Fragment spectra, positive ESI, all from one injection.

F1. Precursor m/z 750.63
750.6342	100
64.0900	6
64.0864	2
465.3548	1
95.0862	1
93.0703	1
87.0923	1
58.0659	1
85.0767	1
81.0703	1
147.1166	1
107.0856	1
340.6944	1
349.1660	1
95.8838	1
Low-mass fragments fit 147.1166 C11H15+, 107.0856 C8H11+, 95.0862 C7H11+, 93.0703 C7H9+, 87.0923 C4H11N2+, 85.0767 C4H9N2+, 81.0703 C6H9+. It comes off at 9.7 min.

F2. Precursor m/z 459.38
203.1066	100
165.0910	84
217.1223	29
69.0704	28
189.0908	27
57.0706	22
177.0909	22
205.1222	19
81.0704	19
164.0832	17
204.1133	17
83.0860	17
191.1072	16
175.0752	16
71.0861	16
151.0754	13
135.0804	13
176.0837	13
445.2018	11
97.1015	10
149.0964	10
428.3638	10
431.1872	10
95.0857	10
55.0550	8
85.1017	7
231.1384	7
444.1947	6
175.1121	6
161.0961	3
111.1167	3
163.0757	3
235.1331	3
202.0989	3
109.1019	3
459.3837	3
Low-mass fragments fit 149.0964 C10H13O+, 135.0804 C9H11O+, 97.1015 C7H13+, 95.0857 C7H11+, 85.1017 C6H13+, 83.0860 C6H11+, 81.0704 C6H9+, 71.0861 C5H11+, 69.0704 C5H9+. It comes off at 9.7 min.

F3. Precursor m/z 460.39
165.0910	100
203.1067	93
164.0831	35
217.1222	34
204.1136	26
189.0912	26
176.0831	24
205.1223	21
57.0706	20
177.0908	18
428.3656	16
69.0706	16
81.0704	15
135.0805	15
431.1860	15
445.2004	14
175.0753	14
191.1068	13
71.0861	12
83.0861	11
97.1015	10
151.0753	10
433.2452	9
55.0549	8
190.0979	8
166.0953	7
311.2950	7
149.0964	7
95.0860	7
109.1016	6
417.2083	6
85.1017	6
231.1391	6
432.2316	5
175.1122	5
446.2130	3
Low-mass fragments fit 149.0964 C10H13O+, 135.0805 C9H11O+, 109.1016 C8H13+, 97.1015 C7H13+, 95.0860 C7H11+, 85.1017 C6H13+, 83.0861 C6H11+, 81.0704 C6H9+, 71.0861 C5H11+. It comes off at 9.7 min.

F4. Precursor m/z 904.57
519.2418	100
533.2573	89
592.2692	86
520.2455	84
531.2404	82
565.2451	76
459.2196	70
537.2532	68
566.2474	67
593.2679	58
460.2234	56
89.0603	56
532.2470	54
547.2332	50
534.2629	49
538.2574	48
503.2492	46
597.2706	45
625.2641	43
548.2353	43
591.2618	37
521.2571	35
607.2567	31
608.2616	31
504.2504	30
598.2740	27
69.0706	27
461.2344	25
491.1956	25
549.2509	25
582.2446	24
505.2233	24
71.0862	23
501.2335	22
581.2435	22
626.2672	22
Ion formula probably C55H75N4O7+. The selected precursor is its M+1 isotope peak. (p = 0.64). It comes off at 9.8 min.

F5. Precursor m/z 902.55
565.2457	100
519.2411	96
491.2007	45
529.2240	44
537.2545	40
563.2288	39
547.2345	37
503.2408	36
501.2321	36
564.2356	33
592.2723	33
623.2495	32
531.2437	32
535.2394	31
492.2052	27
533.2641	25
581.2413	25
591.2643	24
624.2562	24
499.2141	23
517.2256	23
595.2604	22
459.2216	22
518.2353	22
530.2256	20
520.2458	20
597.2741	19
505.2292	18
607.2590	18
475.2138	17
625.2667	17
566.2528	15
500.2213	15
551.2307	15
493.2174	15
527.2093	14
Ion formula probably C55H73N4O7+. The selected precursor is its M+1 isotope peak. (p = 0.64). It comes off at 9.8 min.

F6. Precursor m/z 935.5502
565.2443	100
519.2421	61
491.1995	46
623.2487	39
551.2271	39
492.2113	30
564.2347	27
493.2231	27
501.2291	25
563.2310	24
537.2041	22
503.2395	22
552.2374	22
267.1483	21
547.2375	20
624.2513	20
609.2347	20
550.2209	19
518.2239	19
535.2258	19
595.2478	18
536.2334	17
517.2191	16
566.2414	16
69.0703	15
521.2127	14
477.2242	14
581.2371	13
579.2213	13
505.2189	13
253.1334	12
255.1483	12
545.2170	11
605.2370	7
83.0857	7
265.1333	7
Low-mass fragments fit 83.0857 C6H11+, 69.0703 C5H9+. It comes off at 9.8 min.

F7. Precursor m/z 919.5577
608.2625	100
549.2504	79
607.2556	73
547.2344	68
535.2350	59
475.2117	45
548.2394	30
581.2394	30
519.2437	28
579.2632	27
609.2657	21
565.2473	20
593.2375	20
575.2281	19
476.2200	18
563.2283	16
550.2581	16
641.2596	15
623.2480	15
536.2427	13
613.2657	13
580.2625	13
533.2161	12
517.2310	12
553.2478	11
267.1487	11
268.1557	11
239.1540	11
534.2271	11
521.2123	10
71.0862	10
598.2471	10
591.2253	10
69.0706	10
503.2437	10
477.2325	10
Low-mass fragments fit 71.0862 C5H11+. It comes off at 9.8 min.

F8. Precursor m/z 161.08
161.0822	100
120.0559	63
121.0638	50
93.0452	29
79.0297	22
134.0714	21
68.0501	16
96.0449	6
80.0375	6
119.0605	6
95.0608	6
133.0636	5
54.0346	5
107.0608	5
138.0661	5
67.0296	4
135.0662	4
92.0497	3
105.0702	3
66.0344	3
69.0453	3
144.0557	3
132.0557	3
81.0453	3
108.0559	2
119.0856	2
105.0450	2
Low-mass fragments fit 107.0608 C6H7N2+, 96.0449 C5H6NO+, 95.0608 C5H7N2+, 93.0452 C5H5N2+, 92.0497 C6H6N+, 79.0297 C4H3N2+, 68.0501 C4H6N+, 67.0296 C3H3N2+. It comes off at 9.8 min.

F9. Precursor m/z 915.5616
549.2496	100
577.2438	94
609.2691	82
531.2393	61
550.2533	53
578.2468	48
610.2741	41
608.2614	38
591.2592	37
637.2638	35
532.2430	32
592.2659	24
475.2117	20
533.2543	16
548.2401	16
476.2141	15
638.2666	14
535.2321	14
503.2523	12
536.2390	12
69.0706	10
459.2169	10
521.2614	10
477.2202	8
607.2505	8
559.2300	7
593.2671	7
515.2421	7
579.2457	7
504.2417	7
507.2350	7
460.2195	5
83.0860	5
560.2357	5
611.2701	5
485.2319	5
Low-mass fragments fit 83.0860 C6H11+, 69.0706 C5H9+. It comes off at 9.8 min.

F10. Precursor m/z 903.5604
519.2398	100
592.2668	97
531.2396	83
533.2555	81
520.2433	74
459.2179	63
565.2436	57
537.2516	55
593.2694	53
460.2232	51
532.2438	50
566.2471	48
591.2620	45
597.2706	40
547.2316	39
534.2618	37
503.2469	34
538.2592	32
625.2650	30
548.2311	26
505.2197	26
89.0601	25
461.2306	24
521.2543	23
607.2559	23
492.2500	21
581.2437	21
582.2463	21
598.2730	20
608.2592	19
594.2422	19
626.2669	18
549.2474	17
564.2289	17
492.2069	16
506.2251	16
Low-mass fragments fit 89.0601 C4H9O2+. Often a marker: 89.0601 (polyethylene glycol unit); isomers are possible. It comes off at 9.8 min.

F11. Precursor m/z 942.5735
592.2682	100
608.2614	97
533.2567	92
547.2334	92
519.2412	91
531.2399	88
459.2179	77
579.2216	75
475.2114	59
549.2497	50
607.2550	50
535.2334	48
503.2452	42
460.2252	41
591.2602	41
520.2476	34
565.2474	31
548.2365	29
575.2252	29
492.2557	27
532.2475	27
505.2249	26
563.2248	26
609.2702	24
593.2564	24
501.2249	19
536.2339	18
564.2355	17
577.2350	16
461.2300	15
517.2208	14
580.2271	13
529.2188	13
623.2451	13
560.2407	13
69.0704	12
Low-mass fragments fit 69.0704 C5H9+. It comes off at 9.8 min.

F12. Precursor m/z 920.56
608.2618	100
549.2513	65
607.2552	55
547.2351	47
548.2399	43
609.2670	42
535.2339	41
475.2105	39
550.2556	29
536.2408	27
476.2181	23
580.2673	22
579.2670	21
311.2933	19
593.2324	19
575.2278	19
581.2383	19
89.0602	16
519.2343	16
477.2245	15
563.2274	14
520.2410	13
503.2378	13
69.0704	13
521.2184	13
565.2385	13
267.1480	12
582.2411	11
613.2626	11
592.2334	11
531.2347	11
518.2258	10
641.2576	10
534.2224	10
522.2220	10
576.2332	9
Likely formula C55H74N4O8 ([M+H]+, ion C55H75N4O8+). The selected precursor is its M+1 isotope peak. (p = 0.75). It comes off at 9.8 min.

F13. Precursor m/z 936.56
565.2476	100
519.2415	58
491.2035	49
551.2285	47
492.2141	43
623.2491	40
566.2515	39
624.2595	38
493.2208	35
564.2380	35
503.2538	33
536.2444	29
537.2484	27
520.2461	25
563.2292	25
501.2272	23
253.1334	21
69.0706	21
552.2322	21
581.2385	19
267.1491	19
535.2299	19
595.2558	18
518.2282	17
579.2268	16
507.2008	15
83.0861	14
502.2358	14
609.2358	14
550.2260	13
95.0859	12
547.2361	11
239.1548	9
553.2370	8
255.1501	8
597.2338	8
Ion formula probably C55H75N4O9+. The selected precursor is its M+1 isotope peak. (p = 0.65). It comes off at 9.9 min.

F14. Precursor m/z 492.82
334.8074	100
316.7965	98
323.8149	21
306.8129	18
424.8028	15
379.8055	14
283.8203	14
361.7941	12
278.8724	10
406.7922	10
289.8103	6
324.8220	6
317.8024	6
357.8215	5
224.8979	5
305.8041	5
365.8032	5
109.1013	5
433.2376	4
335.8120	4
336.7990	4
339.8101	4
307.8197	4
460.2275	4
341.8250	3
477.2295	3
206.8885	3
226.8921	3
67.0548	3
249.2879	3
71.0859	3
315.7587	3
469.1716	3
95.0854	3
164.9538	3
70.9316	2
Likely inorganic or metal-containing ion. (p = 0.80). It comes off at 9.9 min.

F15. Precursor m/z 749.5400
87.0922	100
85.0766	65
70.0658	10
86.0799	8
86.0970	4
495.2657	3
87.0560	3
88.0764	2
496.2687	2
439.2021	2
Low-mass fragments fit 87.0922 C4H11N2+, 85.0766 C4H9N2+, 70.0658 C4H8N+. It comes off at 9.9 min.

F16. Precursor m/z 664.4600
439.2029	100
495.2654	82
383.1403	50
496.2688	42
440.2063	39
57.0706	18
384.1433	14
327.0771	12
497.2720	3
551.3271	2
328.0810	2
Likely Tris(2,4-di-tert-butylphenyl)phosphate, CC(C)(C)c1ccc(OP(=O)(Oc2ccc(C(C)(C)C)cc2C(C)(C)C)Oc2ccc(C(C)(C)C)cc2C(C)(C)C)c(C(C)(C)C)c1 (C42H63O4P, [M+H]+). Class: Organic phosphoric acids and derivatives. The selected precursor is its M+1 isotope peak. (p = 0.73). It comes off at 9.9 min.

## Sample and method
Sample origin: Euphorbiaceae
Instrument: Q-Exactive Plus
Preparation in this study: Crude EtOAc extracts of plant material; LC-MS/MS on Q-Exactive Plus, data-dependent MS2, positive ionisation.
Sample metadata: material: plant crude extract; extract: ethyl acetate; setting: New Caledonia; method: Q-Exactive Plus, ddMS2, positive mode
Title: New Caledonian Euphorbiaceae part2
